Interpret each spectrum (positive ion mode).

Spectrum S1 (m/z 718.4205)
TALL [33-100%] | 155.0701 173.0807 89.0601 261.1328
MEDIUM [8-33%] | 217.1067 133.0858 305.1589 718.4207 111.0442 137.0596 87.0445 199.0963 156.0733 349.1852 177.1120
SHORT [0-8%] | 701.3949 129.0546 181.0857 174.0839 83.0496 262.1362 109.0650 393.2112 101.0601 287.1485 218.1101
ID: Likely formula C32H60O16 ([M+NH4]+, ion C32H64NO16+). (p = 0.85). Observed at 3.7 min.

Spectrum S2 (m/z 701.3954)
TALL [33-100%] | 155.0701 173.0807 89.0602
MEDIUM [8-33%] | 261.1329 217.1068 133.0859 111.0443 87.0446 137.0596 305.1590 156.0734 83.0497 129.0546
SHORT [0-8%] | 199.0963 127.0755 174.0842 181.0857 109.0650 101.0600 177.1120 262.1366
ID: Best ion formula, uncertain: C32H61O16+. (p = 0.85). Observed at 3.7 min.

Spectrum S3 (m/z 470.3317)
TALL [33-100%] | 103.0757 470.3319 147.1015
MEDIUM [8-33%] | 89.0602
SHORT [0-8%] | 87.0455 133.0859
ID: Best ion formula, uncertain: C22H48NO9+. Another ion of the same compound would help confirm this. (p = 0.82). Observed at 3.7 min.

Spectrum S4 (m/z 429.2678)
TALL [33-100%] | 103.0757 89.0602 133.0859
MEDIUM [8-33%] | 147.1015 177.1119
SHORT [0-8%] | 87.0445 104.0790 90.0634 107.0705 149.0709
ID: Likely nonaethylene glycol monomethyl ether, COCCOCCOCCOCCOCCOCCOCCOCCOCCO (C19H40O10, [M+H]+). Likely class: Organooxygen compounds. (p = 0.76). Observed at 3.8 min.
Ranked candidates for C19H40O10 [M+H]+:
  nonaethylene glycol monomethyl ether, COCCOCCOCCOCCOCCOCCOCCOCCOCCO 76%
  none of these 24%

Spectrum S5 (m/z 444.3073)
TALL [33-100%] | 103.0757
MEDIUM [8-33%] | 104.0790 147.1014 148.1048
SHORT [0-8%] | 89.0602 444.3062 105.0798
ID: Likely formula C20H40O9 ([M+NH4]+, ion C20H44NO9+). The selected precursor is its M+2 isotope peak. (p = 0.76). Observed at 3.8 min.

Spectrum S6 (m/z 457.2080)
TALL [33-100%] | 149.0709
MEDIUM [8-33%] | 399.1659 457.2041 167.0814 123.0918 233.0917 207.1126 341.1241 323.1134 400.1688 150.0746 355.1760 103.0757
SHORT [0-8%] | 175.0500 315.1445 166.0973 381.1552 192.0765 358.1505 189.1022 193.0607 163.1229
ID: Small ions: 123.0918 C7H11N2+. Ranked ion formulas (unconfirmed): C23H29N4O6+ (score 0.17, explains 96%). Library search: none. Observed at 3.8 min.

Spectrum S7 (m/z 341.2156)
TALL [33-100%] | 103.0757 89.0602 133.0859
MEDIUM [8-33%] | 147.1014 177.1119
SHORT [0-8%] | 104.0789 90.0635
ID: Tentatively COCCOCCOCCOCCOCCOCCOCCO or a related isomer (C15H32O8, [M+H]+). Likely class: Organooxygen compounds. (p = 0.52). Observed at 3.8 min.
Ranked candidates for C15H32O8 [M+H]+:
  COCCOCCOCCOCCOCCOCCOCCO 50%
  none of these 50%

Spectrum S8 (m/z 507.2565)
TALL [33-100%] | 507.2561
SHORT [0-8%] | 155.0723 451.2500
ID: The ion is C22H44KO10+. Another ion of the same compound would help confirm this. Observed at 3.8 min.

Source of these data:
Species: Homo sapiens
Acquired on: Q Exactive
Study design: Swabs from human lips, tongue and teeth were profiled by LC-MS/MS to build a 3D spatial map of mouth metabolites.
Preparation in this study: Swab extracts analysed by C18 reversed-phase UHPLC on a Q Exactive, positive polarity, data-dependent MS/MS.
Material: mouth swab
Method: C18 RP-UHPLC, Q Exactive, positive mode
Title: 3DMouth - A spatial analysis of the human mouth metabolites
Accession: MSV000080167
